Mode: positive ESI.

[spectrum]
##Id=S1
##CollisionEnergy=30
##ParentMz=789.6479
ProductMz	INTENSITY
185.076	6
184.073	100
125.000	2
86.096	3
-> Tentative composition C44H90N2O7P+. Observed at 949 s.
Peak formulas, by exact mass: 184.073 C5H15NO4P+

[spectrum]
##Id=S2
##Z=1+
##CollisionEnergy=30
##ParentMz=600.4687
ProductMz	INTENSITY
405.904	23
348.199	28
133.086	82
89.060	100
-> [M+NH4]+ of C30H62O10; a weak lead is Polidocanol, CCCCCCCCCCCCOCCOCCOCCOCCOCCOCCOCCOCCOCCO or something close to it. Observed at 946 s.
Peak formulas, by exact mass: 89.060 C4H9O2+ | 133.086 C6H13O3+
Chance of each structure for C30H62O10 [M+NH4]+: Polidocanol, CCCCCCCCCCCCOCCOCCOCCOCCOCCOCCOCCOCCOCCO: 0.32 | CCCCCCOCCOCCOCCOCCOCCOCCOCCOCCOCCOCCCCCC: 0.06 | CCCCCCCOCCOCCOCCOCCOCCOCCOCCOCCOCCOCCCCC: 0.06 | not listed: 0.56

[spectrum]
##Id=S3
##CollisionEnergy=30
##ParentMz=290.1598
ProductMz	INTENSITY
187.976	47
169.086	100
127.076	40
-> Tentative composition C13H24NO6+. Observed at 950 s.
Peak formulas, by exact mass: 127.076 C7H11O2+ | 169.086 C9H13O3+

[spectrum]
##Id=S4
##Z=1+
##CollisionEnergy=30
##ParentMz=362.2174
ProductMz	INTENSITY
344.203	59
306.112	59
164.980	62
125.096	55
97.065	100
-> Tentative composition C17H32NO7+. This scan alone may not settle the call. Observed at 949 s.

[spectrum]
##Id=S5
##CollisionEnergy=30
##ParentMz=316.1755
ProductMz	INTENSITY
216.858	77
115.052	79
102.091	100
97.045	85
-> Tentative composition C15H26NO6+. This scan alone may not settle the call. Some main peaks are unassigned, so the spectrum may be mixed. The spectrum may be mixed. Observed at 949 s.

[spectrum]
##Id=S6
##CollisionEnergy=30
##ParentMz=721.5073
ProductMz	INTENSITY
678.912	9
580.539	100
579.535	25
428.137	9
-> Tentative composition C44H70N2O4P+. Another ion of the same compound would help confirm this. Some main peaks are unassigned, so the spectrum may be mixed. Observed at 949 s.

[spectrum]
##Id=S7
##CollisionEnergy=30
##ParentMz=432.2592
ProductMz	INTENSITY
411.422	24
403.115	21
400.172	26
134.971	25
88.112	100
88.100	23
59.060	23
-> Low-mass fragments fit 88.112 C5H14N+, 59.060 C2H7N2+. The spectrum may be mixed. Observed at 948 s.

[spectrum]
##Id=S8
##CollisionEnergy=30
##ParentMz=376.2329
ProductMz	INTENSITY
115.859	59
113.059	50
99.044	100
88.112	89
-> Tentative composition C18H34NO7+. Observed at 947 s.
Peak formulas, by exact mass: 88.112 C5H14N+ | 99.044 C5H7O2+ | 113.059 C6H9O2+

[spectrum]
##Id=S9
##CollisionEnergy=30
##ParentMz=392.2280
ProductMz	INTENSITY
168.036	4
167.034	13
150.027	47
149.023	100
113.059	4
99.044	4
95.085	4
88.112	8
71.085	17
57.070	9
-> Tentative composition C18H34NO8+. This spectrum alone may not be enough to confirm it. The spectrum may be mixed. Observed at 947 s.
Peak formulas, by exact mass: 57.070 C4H9+ | 71.085 C5H11+ | 95.085 C7H11+ | 99.044 C5H7O2+ | 113.059 C6H9O2+ | 149.023 C8H5O3+ | 167.034 C8H7O4+

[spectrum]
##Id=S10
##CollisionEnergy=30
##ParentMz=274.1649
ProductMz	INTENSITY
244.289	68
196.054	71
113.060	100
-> Tentative composition C13H24NO5+. This scan alone may not settle the call. The spectrum may be mixed. Observed at 949 s.

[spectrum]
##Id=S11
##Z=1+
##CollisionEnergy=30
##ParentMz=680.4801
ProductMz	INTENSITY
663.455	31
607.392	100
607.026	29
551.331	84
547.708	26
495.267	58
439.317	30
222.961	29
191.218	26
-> Tentative composition C42H67NO4P+. This scan alone may not settle the call. Observed at 950 s.

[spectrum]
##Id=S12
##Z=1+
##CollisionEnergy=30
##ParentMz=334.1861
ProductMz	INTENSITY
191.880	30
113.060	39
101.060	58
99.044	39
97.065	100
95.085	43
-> Ion formula C15H28NO7+; adduct and structure open. This scan alone may not settle the call. Observed at 949 s.
Peak formulas, by exact mass: 95.085 C7H11+ | 97.065 C6H9O+ | 99.044 C5H7O2+ | 101.060 C5H9O2+ | 113.060 C6H9O2+

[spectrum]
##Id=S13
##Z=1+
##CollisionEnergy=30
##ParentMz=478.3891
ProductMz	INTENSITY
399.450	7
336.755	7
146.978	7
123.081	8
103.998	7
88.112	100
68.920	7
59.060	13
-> Tentative composition C29H52NO4+. Observed at 947 s.
Peak formulas, by exact mass: 88.112 C5H14N+ | 103.998 C2H2NO4+ | 123.081 C8H11O+

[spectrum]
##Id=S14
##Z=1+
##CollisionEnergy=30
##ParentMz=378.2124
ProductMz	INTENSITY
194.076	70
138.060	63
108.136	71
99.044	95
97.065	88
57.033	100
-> Ion C17H32NO8+, likely [M+NH4]+ of C17H28O8; structure open. This scan alone may not settle the call. Observed at 948 s.
Peak formulas, by exact mass: 57.033 C3H5O+ | 97.065 C6H9O+ | 99.044 C5H7O2+
Chance of each structure for C17H28O8 [M+NH4]+: C(OCC(COCC1CO1)(COCC1CO1)COCC1CO1)C1CO1: 0.34 | CCC(=O)OCC(COC(=O)CC)(COC(=O)CC)COC(=O)CC: 0.05 | not listed: 0.61

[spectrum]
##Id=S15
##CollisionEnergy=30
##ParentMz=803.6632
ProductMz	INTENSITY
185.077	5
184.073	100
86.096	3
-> Tentative composition C45H92N2O7P+. Observed at 949 s.
Peak formulas, by exact mass: 184.073 C5H15NO4P+

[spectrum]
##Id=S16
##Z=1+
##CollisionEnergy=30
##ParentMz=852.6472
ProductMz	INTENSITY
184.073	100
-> Ion C49H91NO8P+, likely [M+H]+ of C49H90NO8P; structure open. Likely class: Glycerophospholipids. Observed at 947 s.
Peak formulas, by exact mass: 184.073 C5H15NO4P+

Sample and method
Sample origin: Caenorhabditis elegans
Acquired on: Thermo Orbitrap ID-X Tribrid
Medium: NGM plates with OP50, 51 mM NaCl
Method: positive mode lipidomics, C18
Material: whole worms (day 1 adults)
Time: day 1 adult
Genotype: osm-8(dr170) ptr-23(dr180) double mutant
Sample metadata: sample source: C.Elegans tissue
Dataset: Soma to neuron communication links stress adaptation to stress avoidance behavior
